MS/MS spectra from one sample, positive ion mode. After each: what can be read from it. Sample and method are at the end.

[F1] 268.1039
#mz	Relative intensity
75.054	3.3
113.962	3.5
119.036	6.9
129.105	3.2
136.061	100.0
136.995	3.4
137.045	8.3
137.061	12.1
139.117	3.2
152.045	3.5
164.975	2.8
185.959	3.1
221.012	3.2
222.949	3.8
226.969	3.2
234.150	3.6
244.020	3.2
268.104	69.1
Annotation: Ion C10H14N5O4+, likely [M+H]+ of C10H13N5O4; structure open. A better scan would help confirm this. Estimated probability 0.71. RT 1.0 min.
Peaks:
136.061 C5H6N5+
137.045 C5H5N4O+
268.104 precursor
Chance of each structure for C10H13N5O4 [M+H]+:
Adenosine, Nc1ncnc2c1ncn2C1OC(CO)C(O)C1O, p=0.31
2-(hydroxymethyl)-5-(2-imino-1H-purin-9-yl)oxolane-3,4-diol, N=c1nc2c(c[nH]1)ncn2C1OC(CO)C(O)C1O, p=0.05
Nc1nncc2c1ncn2C1OC(CO)C(O)C1O, p=0.04
none of these, p=0.60

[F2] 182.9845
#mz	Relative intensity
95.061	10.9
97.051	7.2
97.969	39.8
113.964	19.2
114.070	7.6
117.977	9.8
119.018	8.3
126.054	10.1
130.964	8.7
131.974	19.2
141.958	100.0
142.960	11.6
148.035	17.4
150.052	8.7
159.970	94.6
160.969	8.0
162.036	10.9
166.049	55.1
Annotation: Reads as inorganic or metal-containing ion. Estimated probability 0.80. RT 1.0 min.

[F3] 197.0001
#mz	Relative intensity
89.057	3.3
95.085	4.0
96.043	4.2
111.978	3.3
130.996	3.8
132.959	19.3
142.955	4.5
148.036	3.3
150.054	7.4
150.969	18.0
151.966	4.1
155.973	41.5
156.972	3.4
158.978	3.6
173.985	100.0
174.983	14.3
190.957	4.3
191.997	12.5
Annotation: Reads as inorganic or metal-containing ion. Estimated probability 0.80. RT 1.1 min.

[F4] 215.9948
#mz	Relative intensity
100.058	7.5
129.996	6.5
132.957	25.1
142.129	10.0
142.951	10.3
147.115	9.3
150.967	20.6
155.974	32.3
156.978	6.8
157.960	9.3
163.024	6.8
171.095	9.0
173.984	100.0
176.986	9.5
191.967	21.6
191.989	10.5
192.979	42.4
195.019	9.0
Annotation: Reads as inorganic or metal-containing ion. A better scan would help confirm this. Estimated probability 0.78. RT 1.1 min.

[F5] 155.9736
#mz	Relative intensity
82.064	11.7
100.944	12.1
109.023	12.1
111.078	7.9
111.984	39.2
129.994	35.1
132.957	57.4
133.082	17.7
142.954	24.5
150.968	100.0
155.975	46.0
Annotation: Reads as inorganic or metal-containing ion. Estimated probability 0.80. RT 1.2 min.

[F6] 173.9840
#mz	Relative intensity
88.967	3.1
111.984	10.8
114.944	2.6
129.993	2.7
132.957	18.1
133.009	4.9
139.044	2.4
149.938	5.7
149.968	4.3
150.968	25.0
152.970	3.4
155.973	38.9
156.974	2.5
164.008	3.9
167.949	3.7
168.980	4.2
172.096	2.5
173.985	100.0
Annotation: Reads as inorganic or metal-containing ion. Estimated probability 0.80. RT 1.3 min.

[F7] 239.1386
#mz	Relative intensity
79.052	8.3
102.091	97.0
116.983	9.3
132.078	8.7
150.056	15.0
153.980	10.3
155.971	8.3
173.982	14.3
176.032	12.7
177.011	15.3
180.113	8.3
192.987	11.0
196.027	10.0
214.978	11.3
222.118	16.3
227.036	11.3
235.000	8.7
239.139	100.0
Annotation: Ion C12H19N2O3+, likely [M+H]+ of C12H18N2O3; structure open. RT 1.4 min.

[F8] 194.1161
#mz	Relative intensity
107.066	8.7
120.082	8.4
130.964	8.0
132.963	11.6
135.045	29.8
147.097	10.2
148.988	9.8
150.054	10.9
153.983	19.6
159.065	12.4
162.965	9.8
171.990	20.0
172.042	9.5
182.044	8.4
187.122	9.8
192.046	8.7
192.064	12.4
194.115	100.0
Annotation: Ion formula probably C11H16NO2+. A better scan would help confirm this. RT 1.5 min.

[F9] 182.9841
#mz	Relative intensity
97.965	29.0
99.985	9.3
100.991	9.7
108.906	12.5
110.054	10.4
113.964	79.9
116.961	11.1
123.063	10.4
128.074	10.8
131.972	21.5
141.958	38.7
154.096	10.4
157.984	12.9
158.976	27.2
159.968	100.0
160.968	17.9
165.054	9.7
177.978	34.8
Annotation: Reads as inorganic or metal-containing ion. Estimated probability 0.80. RT 1.5 min.

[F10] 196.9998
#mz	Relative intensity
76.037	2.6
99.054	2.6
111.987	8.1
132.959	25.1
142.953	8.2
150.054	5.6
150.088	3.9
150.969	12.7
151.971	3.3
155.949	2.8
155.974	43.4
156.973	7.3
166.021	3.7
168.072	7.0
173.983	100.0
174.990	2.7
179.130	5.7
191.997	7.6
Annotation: Reads as inorganic or metal-containing ion. Estimated probability 0.80. RT 1.6 min.

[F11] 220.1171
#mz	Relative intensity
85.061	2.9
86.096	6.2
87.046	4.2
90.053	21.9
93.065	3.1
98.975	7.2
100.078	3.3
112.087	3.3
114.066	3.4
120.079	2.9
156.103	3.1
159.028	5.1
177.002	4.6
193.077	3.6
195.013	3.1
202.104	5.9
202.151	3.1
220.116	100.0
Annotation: The ion is C9H18NO5+. A better scan would help confirm this. RT 1.6 min.

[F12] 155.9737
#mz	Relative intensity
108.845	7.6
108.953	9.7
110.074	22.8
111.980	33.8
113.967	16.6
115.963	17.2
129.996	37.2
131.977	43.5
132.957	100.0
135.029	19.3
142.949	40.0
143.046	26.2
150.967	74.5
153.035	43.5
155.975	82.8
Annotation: Reads as inorganic or metal-containing ion. Estimated probability 0.80. RT 1.6 min.

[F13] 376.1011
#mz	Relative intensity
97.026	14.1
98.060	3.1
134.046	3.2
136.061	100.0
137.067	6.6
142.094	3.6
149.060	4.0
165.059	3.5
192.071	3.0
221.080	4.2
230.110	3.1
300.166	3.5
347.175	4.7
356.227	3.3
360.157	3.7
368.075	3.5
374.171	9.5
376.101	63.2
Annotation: Ion C12H19N5O7P+, likely [M+H]+ of C12H18N5O7P; structure open. Estimated probability 0.75. RT 1.6 min.
Peaks:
97.026 C3H3N3O+•
221.080 C6H14N4O3P+
376.101 precursor
Chance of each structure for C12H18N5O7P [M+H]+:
CCOP(=O)(O)OCC1OC(n2cnc3c(N)ncnc32)C(O)C1O, p=0.31
COC1C(COP(=O)(O)OC)OC(n2cnc3c(N)ncnc32)C1O, p=0.12
COP(=O)(OC)OCC1OC(n2cnc3c(N)ncnc32)C(O)C1O, p=0.05
none of these, p=0.52

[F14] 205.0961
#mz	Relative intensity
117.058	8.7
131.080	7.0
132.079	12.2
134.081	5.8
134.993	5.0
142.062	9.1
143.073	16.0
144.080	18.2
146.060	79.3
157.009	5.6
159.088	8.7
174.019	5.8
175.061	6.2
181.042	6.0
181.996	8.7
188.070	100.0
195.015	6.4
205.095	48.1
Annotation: Ion C11H13N2O2+, likely [M+H]+ of C11H12N2O2; structure open. A better scan would help confirm this. Estimated probability 0.84. RT 1.7 min.
Peaks:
143.073 C10H9N+•
144.080 C10H10N+
146.060 C9H8NO+
188.070 C11H10NO2+
205.095 precursor
Chance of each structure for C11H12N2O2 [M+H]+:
Tryptophan, NC(Cc1c[nH]c2ccccc12)C(=O)O, p=0.23
2-(1H-indol-3-ylmethylamino)acetic acid, O=C(O)CNCc1c[nH]c2ccccc12, p=0.11
none of these, p=0.66

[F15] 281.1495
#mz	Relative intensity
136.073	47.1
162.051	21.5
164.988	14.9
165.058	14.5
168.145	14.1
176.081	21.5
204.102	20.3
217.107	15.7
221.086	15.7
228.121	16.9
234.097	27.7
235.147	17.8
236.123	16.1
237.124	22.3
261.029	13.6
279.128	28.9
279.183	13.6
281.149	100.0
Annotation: Ion formula probably C14H21N2O4+. The call may need more than this one scan. RT 1.7 min.

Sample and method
Organism or sample type: Mus musculus
Acquired on: Bruker impact HD (Q-TOF)
Preparation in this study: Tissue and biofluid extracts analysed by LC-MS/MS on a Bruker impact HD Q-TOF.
Time: embryonic day 17.5
Data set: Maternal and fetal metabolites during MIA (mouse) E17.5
